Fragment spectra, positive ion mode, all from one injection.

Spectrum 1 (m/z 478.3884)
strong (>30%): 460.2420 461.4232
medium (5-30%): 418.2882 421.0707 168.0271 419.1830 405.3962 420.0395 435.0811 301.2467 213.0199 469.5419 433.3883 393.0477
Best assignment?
Ion formula probably C29H52NO4+. This scan alone may not settle the call. Some main peaks are unassigned, so the spectrum may be mixed. Retention 11.5 min.

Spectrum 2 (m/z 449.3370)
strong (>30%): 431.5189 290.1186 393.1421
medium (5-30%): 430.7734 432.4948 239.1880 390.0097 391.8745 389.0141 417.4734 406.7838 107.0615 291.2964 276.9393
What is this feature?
Ion formula probably C26H45N2O4+. This scan alone may not settle the call. Some main peaks are unassigned, so the spectrum may be mixed. Retention 11.6 min.

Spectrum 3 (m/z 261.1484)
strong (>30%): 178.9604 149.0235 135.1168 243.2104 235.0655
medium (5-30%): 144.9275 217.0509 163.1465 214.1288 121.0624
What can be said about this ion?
The ion is C16H21O3+. This ion alone may not settle the call. Retention 11.6 min.

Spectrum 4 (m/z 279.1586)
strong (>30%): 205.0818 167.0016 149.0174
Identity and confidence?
The ion is C16H23O4+. This scan alone may not settle the call. Some main peaks are unassigned, so the spectrum may be mixed. Retention 11.6 min.

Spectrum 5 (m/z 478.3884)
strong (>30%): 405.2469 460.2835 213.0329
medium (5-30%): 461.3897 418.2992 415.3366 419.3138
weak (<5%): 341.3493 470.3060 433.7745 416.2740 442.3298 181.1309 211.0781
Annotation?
Ion formula probably C29H52NO4+. Some main peaks are unassigned, so the spectrum may be mixed. Retention 11.7 min.

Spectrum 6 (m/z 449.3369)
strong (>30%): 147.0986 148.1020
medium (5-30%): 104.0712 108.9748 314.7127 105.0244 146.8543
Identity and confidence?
Ion formula probably C26H45N2O4+. This scan alone may not settle the call. Some main peaks are unassigned, so the spectrum may be mixed. Retention 11.7 min.

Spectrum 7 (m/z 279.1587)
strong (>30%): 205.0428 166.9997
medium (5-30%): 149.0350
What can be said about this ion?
The ion is C16H23O4+. This scan alone may not settle the call. Some main peaks are unassigned, so the spectrum may be mixed. Retention 11.8 min.

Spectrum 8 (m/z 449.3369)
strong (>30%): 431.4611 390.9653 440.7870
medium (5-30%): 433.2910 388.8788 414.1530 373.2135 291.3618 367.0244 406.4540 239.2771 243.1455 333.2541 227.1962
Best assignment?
Ion formula probably C26H45N2O4+. This scan alone may not settle the call. Some main peaks are unassigned, so the spectrum may be mixed. Retention 11.9 min.

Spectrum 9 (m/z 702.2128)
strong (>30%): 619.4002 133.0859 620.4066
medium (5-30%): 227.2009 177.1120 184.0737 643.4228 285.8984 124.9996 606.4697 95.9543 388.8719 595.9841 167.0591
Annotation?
Reads as siloxane background ion. This scan alone may not settle the call. Estimated probability 0.93. Retention 11.9 min.

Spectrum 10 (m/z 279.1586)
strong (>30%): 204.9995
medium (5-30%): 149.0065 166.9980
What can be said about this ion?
The ion is C16H23O4+. This scan alone may not settle the call. Some main peaks are unassigned, so the spectrum may be mixed. Retention 11.9 min.

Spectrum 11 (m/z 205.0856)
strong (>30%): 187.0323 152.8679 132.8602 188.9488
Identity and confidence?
Ion formula probably C12H13O3+. Retention 11.9 min.

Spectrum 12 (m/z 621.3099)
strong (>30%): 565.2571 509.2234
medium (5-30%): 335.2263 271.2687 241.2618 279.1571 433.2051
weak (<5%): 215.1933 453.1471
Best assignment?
The ion is C33H51O7P2+. This scan alone may not settle the call. Some main peaks are unassigned, so the spectrum may be mixed. Retention 12.0 min.

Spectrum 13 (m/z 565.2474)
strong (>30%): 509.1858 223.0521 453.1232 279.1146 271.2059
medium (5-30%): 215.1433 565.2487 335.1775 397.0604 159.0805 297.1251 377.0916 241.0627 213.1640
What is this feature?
Ion formula probably C29H43O7P2+. Estimated probability 0.58. Retention 12.0 min.
Assigned peaks: 159.0805 C11H11O+; 213.1640 C16H21+; 215.1433 C15H19O+; 223.0521 C11H12O3P+; 241.0627 C11H14O4P+; 271.2059 C19H27O+; 279.1146 C15H20O3P+; 297.1251 C15H22O4P+; 335.1775 C19H28O3P+; 377.0916 C15H23O7P2+; 397.0604 C17H19O7P2+; 453.1232 C21H27O7P2+; 509.1858 C25H35O7P2+ (C4H8 lost); 565.2487 precursor

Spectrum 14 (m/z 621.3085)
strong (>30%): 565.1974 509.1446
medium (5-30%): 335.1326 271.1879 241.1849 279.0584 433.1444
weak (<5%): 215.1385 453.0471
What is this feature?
The ion is C33H51O7P2+. This scan alone may not settle the call. Some main peaks are unassigned, so the spectrum may be mixed. Retention 12.1 min.

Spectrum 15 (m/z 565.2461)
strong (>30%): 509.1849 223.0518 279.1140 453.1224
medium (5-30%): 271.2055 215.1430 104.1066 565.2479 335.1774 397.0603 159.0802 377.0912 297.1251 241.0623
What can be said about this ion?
Ion formula probably C29H43O7P2+. Estimated probability 0.58. Retention 12.1 min.
Assigned peaks: 159.0802 C11H11O+; 215.1430 C15H19O+; 223.0518 C11H12O3P+; 241.0623 C11H14O4P+; 271.2055 C19H27O+; 279.1140 C15H20O3P+; 297.1251 C15H22O4P+; 335.1774 C19H28O3P+; 377.0912 C15H23O7P2+; 397.0603 C17H19O7P2+; 453.1224 C21H27O7P2+; 509.1849 C25H35O7P2+ (C4H8 lost); 565.2479 precursor

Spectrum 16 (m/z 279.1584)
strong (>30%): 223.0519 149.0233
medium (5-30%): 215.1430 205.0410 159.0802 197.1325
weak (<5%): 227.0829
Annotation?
The ion is C16H23O4+. Retention 12.1 min.

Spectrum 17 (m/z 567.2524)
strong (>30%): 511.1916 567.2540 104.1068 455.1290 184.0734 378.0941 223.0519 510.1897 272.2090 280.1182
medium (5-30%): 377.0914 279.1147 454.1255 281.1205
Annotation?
Losses from the precursor: C4H8 to 511.1916. By mass alone: 104.1068 C5H14NO+. Commonly read as 104.1068 (choline), though other structures fit. Formula: undetermined. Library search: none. Retention 12.2 min.

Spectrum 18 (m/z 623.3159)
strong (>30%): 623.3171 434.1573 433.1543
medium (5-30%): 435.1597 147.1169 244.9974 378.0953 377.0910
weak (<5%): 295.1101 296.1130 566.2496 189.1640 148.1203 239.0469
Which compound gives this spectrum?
Ion formula probably C33H51O7P2+. What was isolated is the M+2 isotope of that ion. Retention 12.2 min.

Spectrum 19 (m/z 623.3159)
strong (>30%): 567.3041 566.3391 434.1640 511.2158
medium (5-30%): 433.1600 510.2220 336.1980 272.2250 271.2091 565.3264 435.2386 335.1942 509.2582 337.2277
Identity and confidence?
Ion formula probably C33H51O7P2+. What was isolated is the M+2 isotope of that ion. Retention 12.2 min.

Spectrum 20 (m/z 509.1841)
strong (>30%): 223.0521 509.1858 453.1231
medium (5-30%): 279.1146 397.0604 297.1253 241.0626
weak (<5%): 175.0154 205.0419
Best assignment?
Reads as metal adduct ion. Estimated probability 0.66. Retention 12.2 min.

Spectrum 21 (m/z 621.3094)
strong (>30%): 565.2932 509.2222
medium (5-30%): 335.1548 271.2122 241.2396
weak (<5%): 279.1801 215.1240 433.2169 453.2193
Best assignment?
The ion is C33H51O7P2+. This scan alone may not settle the call. Some main peaks are unassigned, so the spectrum may be mixed. Retention 12.3 min.

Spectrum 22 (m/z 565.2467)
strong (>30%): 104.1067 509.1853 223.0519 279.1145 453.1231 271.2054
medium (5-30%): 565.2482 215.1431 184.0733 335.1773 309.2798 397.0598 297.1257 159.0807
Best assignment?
Losses from the precursor: C4H8 to 509.1853. By mass alone: 104.1067 C5H14NO+. Commonly read as 104.1067 (choline), though other structures fit. Formula: undetermined. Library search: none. Retention 12.3 min.

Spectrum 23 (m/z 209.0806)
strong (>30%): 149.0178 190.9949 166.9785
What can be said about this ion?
The ion is C11H13O4+. This scan alone may not settle the call. Some main peaks are unassigned, so the spectrum may be mixed. Retention 12.4 min.

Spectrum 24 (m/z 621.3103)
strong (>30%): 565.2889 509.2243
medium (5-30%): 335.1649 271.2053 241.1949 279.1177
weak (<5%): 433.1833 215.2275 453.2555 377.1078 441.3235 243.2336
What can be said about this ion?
The ion is C33H51O7P2+. This scan alone may not settle the call. Retention 12.4 min.

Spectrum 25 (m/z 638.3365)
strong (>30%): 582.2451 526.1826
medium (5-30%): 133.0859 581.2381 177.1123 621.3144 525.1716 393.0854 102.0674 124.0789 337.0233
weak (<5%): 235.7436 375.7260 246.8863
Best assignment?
Ion formula probably C33H54NO7P2+. This ion alone may not settle the call. Some main peaks are unassigned, so the spectrum may be mixed. Retention 12.5 min.

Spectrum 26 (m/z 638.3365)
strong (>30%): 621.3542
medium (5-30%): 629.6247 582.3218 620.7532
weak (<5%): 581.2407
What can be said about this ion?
Ion formula probably C33H54NO7P2+. This ion alone may not settle the call. Some main peaks are unassigned, so the spectrum may be mixed. Retention 12.5 min.

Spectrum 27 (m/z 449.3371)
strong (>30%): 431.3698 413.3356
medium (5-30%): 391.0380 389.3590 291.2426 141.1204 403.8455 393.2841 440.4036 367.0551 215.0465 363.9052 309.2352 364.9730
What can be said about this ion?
Ion formula probably C26H45N2O4+. This scan alone may not settle the call. Some main peaks are unassigned, so the spectrum may be mixed. Retention 12.5 min.

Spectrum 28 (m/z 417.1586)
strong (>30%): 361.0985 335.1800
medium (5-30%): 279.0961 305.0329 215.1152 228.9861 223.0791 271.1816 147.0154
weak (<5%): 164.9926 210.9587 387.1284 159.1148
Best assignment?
Ion formula probably C19H31O6P2+. This scan alone may not settle the call. Retention 12.6 min.

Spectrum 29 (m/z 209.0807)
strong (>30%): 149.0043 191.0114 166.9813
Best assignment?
The ion is C11H13O4+. This scan alone may not settle the call. Some main peaks are unassigned, so the spectrum may be mixed. Retention 12.7 min.

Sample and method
Instrument: LTQ Velos ETD
Study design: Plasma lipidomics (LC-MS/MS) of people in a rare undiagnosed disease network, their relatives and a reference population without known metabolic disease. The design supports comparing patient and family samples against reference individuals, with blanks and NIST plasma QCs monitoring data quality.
Method: LC-MS/MS lipidomics positive mode
Run type: pooled QC
Title: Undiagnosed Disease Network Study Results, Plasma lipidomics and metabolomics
